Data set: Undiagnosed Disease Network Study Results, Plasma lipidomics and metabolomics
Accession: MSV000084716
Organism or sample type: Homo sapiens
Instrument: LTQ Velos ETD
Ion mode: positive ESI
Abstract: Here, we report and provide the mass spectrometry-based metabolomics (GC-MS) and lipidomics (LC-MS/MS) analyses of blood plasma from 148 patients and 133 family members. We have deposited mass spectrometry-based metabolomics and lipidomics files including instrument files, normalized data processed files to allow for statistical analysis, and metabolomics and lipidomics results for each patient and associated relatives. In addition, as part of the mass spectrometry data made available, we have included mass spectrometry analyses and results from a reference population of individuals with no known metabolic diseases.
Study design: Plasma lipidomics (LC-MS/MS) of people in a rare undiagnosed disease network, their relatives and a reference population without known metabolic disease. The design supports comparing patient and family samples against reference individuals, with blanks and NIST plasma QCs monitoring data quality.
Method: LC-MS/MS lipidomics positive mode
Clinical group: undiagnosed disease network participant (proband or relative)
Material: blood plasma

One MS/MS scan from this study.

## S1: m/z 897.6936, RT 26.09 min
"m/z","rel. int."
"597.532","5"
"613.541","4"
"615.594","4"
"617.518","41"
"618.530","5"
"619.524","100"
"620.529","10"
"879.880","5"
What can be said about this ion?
C57H94NaO6+; most likely C57H94O6 as [M+Na]+. No structure assigned. A better scan would help confirm this.
